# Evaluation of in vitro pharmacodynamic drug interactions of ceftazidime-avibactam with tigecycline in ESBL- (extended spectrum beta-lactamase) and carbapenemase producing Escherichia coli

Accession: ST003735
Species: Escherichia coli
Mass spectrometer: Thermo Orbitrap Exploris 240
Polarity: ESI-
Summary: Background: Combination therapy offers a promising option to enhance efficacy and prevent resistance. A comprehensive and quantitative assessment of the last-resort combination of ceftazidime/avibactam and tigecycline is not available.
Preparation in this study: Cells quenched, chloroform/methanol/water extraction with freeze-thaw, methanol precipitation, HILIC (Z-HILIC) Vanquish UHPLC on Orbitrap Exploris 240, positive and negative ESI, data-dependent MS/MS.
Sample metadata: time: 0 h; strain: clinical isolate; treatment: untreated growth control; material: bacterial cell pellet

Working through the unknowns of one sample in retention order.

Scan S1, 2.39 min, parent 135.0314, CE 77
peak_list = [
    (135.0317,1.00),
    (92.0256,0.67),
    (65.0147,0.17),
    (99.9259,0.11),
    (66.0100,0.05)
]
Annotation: The ion is C5H3N4O-. Likely class: Imidazopyrimidines. This scan alone may not settle the call. Estimated probability 0.98. The spectrum may be mixed.
Peak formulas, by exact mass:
  65.0147 C3HN2- (C2H2N2O lost)
  92.0256 C4H2N3- (HNCO lost)
  135.0317 precursor

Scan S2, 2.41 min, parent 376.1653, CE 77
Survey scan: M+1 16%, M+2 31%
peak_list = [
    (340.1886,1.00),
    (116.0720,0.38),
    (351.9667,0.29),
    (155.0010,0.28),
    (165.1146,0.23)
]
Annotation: Ion C16H27ClN3O5-, likely [M+Cl]- of C16H27N3O5; structure open. Another ion of the same compound would help confirm this. Estimated probability 0.87.
Peak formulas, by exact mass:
  116.0720 C5H10NO2-
  155.0010 C6H4ClN2O-
  340.1886 C16H26N3O5- (HCl lost)

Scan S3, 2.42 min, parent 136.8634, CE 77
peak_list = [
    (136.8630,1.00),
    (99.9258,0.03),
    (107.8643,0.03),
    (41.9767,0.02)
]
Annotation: Likely inorganic or metal-containing ion. This scan alone may not settle the call. Estimated probability 0.78.

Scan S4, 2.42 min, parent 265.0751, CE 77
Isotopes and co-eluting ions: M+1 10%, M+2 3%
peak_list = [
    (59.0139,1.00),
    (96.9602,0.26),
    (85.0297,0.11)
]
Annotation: Best ion formula, uncertain: C10H17O6S-. This scan alone may not settle the call. Estimated probability 0.90.
Peak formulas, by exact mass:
  59.0139 C2H3O2-
  85.0297 C4H5O2-
  96.9602 HO4S-

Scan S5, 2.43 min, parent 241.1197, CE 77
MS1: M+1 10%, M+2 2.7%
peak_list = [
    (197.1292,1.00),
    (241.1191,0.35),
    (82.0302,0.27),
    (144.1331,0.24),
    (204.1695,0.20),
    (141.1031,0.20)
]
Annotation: Ion C11H17N2O4-, likely [M-H]- of C11H18N2O4; structure open. Estimated probability 0.76.
Peak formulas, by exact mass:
  82.0302 C4H4NO-
  141.1031 C7H13N2O-
  197.1292 C10H17N2O2- (CO2 lost)
  241.1191 precursor
Ranked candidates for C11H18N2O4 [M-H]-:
  Pyroglutamylleucine, CC(C)CC(NC(=O)C1CCC(=O)N1)C(=O)O: 0.47
  PyroglutamylIsoleucine, CCC(C)C(NC(=O)C1CCC(=O)N1)C(=O)O: 0.09
  something else: 0.44

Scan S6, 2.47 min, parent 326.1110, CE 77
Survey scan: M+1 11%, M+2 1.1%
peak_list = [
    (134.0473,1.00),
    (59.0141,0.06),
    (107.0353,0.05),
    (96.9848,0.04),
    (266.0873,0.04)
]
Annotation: [M+CH3COO]- of C10H13N5O4, probably Adenosine, Nc1ncnc2c1ncn2C1OC(CO)C(O)C1O. Likely class: Purine nucleosides. Estimated probability 0.72.
Peak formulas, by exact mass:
  59.0141 C2H3O2-
  107.0353 C3H7O4-
  134.0473 C5H4N5- deprotonated adenine
Ranked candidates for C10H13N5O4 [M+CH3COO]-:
  Adenosine, Nc1ncnc2c1ncn2C1OC(CO)C(O)C1O: 0.72
  something else: 0.28

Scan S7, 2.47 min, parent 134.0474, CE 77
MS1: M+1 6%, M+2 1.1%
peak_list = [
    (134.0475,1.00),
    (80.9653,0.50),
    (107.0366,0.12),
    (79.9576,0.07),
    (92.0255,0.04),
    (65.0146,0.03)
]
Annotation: The ion is C5H4N5-. May be an in-source fragment.

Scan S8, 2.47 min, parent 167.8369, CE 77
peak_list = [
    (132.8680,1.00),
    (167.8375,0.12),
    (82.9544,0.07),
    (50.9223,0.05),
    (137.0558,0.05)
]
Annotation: Likely inorganic or metal-containing ion. Estimated probability 0.65.

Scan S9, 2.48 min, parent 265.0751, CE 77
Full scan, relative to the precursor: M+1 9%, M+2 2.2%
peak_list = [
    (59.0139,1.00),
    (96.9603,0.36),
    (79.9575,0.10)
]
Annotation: Ion C10H17O6S-, likely [M-H]- of C10H18O6S; structure open. This scan alone may not settle the call. Estimated probability 0.72.
Peak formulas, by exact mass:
  59.0139 C2H3O2-
  96.9603 HO4S-

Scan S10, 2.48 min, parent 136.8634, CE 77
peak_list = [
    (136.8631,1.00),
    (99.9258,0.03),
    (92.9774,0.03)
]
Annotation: Likely inorganic or metal-containing ion. This scan alone may not settle the call. Estimated probability 0.78.

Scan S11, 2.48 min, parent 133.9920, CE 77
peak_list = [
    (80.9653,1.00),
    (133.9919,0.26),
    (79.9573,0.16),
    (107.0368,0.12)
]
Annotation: [M-H]- of C3H5NO3S, probably 2-cyanoethanesulfonic acid, N#CCCS(=O)(=O)O. Likely class: Organic sulfonic acids and derivatives. Estimated probability 0.78. The spectrum may be mixed.
Peak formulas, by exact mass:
  80.9653 HO3S- (C3H3N lost)
  133.9919 precursor
Ranked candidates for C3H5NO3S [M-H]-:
  2-cyanoethanesulfonic acid, N#CCCS(=O)(=O)O: 0.78
  something else: 0.22

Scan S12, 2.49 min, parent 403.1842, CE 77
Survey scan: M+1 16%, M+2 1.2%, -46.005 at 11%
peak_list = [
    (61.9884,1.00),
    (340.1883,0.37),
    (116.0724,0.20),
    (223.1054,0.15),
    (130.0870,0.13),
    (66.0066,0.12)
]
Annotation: Candidate ion formulas, none certain: C16H27N4O8-, score 0.14. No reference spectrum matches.

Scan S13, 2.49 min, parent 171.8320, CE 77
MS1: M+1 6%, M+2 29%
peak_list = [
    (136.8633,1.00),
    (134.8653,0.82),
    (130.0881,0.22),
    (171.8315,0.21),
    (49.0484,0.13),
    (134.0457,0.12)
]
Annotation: Likely inorganic or metal-containing ion. This scan alone may not settle the call. Estimated probability 0.78.

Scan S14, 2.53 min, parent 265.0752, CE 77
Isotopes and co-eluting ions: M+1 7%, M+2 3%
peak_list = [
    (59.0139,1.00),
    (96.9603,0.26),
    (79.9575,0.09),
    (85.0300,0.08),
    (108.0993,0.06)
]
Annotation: The ion is C10H17O6S-. This scan alone may not settle the call. Estimated probability 0.92.
Peak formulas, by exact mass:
  59.0139 C2H3O2-
  85.0300 C4H5O2-
  96.9603 HO4S-

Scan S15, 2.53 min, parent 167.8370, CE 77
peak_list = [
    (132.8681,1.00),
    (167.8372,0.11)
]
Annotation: Likely inorganic or metal-containing ion. This scan alone may not settle the call. Estimated probability 0.78.

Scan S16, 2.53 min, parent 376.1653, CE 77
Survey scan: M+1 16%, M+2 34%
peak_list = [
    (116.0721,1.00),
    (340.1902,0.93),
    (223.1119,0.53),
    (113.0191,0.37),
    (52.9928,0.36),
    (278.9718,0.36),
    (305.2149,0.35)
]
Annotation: The ion is C16H27ClN3O5-. Another ion of the same compound would help confirm this.

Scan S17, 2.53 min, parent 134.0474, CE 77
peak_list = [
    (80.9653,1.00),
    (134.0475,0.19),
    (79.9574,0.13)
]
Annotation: The ion is C5H4N5-. This scan alone may not settle the call. Much of the strong signal is not assigned to this ion. The spectrum may be mixed.

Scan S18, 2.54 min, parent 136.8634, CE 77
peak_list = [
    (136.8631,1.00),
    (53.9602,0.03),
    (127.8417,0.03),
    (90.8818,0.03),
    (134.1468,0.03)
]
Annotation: Likely inorganic or metal-containing ion. This scan alone may not settle the call. Estimated probability 0.78.

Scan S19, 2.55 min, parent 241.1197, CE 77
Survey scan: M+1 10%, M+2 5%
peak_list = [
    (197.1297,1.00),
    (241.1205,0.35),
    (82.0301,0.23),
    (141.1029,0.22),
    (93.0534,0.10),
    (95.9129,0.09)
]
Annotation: Ion C11H17N2O4-, likely [M-H]- of C11H18N2O4; structure open. Estimated probability 0.82.
Peak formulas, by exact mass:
  82.0301 C4H4NO-
  141.1029 C7H13N2O-
  197.1297 C10H17N2O2- (CO2 lost)
  241.1205 precursor
Ranked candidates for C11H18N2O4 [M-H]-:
  Pyroglutamylleucine, CC(C)CC(NC(=O)C1CCC(=O)N1)C(=O)O: 0.35
  PyroglutamylIsoleucine, CCC(C)C(NC(=O)C1CCC(=O)N1)C(=O)O: 0.16
  something else: 0.49

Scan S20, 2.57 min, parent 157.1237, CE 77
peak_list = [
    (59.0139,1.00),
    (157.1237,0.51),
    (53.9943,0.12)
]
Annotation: Ion C9H17O2-, likely [M-H]- of C9H18O2; structure open. This scan alone may not settle the call. Estimated probability 0.82. The spectrum may be mixed.
Peak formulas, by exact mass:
  59.0139 C2H3O2- (C7H14 lost)
  157.1237 precursor
Ranked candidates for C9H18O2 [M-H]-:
  Heptyl acetate, CCCCCCCOC(C)=O: 0.26
  something else: 0.74

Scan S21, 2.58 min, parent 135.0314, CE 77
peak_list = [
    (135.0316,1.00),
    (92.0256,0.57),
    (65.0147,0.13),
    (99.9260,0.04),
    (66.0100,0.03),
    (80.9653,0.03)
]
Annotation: The ion is C5H3N4O-. Likely class: Imidazopyrimidines. This scan alone may not settle the call. Estimated probability 0.98. The spectrum may be mixed.
Peak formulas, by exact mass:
  65.0147 C3HN2- (C2H2N2O lost)
  92.0256 C4H2N3- (HNCO lost)
  135.0316 precursor

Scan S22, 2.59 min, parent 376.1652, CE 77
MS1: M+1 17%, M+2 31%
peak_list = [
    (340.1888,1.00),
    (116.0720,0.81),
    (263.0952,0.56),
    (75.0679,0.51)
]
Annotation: Ion C16H27ClN3O5-, likely [M+Cl]- of C16H27N3O5; structure open. Another ion of the same compound would help confirm this. Estimated probability 0.89.
Peak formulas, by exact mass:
  116.0720 C5H10NO2-
  263.0952 C14H16ClN2O-
  340.1888 C16H26N3O5- (HCl lost)
